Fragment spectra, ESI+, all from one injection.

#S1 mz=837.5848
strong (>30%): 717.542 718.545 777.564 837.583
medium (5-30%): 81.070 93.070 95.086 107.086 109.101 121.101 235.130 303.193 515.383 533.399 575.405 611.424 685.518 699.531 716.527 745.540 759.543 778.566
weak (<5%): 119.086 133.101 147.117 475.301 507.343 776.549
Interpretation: Low-mass fragments fit 107.086 C8H11+, 95.086 C7H11+, 81.070 C6H9+. tR 7.8 min.

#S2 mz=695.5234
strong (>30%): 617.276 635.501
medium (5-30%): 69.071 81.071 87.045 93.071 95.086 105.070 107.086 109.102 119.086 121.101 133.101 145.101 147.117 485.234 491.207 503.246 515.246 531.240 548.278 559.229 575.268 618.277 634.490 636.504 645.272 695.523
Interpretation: Low-mass fragments fit 107.086 C8H11+, 87.045 C4H7O2+, 81.071 C6H9+. tR 7.8 min.

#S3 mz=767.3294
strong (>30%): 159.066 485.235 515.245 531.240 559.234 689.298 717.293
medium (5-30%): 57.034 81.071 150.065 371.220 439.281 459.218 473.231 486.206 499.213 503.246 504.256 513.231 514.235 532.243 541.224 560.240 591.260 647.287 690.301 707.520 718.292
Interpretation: Low-mass fragments fit 81.071 C6H9+, 57.034 C3H5O+. tR 7.8 min.

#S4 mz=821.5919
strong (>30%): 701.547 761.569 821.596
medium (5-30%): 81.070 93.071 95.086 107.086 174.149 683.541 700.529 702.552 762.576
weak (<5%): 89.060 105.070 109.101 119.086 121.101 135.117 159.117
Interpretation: Low-mass fragments fit 107.086 C8H11+, 95.086 C7H11+, 81.070 C6H9+. tR 8.0 min.

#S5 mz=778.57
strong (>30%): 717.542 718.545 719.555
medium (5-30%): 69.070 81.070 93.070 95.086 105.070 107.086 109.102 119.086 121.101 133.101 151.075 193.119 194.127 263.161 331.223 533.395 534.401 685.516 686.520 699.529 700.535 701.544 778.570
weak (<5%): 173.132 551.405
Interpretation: Low-mass fragments fit 95.086 C7H11+, 93.070 C7H9+, 81.070 C6H9+. tR 8.0 min.

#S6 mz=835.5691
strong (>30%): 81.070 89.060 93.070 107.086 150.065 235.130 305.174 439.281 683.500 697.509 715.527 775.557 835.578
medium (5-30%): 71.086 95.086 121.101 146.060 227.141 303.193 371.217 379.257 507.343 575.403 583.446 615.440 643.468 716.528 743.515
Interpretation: Low-mass fragments fit 93.070 C7H9+, 89.060 C4H9O2+, 81.070 C6H9+. Possible markers: 89.060 (polyethylene glycol unit). tR 8.2 min.

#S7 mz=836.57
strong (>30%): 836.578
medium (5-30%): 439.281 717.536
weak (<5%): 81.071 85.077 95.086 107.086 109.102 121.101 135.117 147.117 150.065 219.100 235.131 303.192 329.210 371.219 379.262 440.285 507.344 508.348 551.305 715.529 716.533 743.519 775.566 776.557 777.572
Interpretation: Low-mass fragments fit 95.086 C7H11+, 85.077 C4H9N2+, 81.071 C6H9+. tR 8.3 min.

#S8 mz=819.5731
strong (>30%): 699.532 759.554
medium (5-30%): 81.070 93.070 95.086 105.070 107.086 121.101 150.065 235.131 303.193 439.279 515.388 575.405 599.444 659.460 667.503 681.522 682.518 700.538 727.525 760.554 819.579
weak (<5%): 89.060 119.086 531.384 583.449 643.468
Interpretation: Low-mass fragments fit 107.086 C8H11+, 93.070 C7H9+, 81.070 C6H9+. tR 8.3 min.

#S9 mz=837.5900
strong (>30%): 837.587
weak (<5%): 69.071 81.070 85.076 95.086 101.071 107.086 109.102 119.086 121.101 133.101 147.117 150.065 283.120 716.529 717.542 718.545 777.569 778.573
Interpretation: Low-mass fragments fit 101.071 C4H9N2O+, 85.076 C4H9N2+, 81.070 C6H9+. tR 8.3 min.

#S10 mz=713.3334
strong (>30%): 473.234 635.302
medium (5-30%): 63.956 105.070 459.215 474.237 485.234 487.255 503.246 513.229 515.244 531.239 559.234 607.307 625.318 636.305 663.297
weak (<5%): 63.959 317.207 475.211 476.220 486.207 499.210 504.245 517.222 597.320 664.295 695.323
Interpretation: Low-mass fragments fit 105.070 C8H9+. tR 8.3 min.

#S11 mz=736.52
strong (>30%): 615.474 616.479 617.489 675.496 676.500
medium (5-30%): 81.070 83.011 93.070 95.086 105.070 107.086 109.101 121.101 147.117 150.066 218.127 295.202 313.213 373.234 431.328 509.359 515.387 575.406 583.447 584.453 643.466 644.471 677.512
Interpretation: Low-mass fragments fit 107.086 C8H11+, 93.070 C7H9+, 81.070 C6H9+. tR 8.4 min.

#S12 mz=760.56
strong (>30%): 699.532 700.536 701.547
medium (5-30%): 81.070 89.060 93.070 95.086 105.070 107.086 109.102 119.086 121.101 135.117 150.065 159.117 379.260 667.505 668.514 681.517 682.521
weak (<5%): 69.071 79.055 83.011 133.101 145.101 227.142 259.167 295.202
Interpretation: Low-mass fragments fit 95.086 C7H11+, 93.070 C7H9+, 81.070 C6H9+. tR 8.4 min.

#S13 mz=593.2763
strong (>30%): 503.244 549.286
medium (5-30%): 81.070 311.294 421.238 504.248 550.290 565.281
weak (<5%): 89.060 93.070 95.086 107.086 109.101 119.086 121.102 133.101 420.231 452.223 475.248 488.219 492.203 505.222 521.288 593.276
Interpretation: Low-mass fragments fit 81.070 C6H9+. tR 8.4 min.

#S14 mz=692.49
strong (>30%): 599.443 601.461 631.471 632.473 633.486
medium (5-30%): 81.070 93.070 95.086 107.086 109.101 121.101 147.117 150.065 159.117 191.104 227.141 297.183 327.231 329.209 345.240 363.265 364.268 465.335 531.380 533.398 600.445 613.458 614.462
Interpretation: Low-mass fragments fit 107.086 C8H11+, 95.086 C7H11+, 81.070 C6H9+. tR 8.4 min.

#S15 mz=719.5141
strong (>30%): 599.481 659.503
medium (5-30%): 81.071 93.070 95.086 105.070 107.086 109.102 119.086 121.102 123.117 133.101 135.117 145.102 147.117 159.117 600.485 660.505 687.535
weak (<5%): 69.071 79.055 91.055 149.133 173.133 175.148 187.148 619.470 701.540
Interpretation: Low-mass fragments fit 109.102 C8H13+, 95.086 C7H11+, 81.071 C6H9+. tR 8.5 min.

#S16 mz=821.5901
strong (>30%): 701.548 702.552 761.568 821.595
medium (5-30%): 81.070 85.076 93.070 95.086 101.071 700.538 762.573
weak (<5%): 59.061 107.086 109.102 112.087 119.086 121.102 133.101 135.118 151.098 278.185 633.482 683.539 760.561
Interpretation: Low-mass fragments fit 101.071 C4H9N2O+, 85.076 C4H9N2+, 81.070 C6H9+. tR 8.5 min.

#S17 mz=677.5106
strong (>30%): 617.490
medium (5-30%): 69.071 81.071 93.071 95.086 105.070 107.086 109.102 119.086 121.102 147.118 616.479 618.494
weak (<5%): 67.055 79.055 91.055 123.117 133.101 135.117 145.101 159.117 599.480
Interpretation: Low-mass fragments fit 107.086 C8H11+, 95.086 C7H11+, 81.071 C6H9+. tR 8.5 min.

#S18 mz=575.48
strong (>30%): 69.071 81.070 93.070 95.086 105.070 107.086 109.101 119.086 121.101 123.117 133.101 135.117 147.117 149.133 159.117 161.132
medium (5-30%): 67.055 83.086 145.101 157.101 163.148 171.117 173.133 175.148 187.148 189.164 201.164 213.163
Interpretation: Low-mass fragments fit 109.101 C8H13+, 95.086 C7H11+, 81.070 C6H9+. tR 8.5 min.

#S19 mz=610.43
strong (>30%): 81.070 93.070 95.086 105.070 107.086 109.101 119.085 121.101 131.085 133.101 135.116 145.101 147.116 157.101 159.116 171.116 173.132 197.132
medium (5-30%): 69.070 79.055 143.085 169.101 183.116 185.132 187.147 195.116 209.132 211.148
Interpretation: Low-mass fragments fit 145.101 C11H13+, 119.085 C9H11+, 105.070 C8H9+. tR 8.7 min.

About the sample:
Organism or sample type: Euphorbiaceae
Mass spectrometer: Q-Exactive Plus
Preparation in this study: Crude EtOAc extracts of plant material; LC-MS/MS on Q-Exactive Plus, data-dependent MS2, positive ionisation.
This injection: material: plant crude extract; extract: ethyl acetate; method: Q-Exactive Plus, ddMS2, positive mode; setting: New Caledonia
Data set: New Caledonian Euphorbiaceae part2
Repository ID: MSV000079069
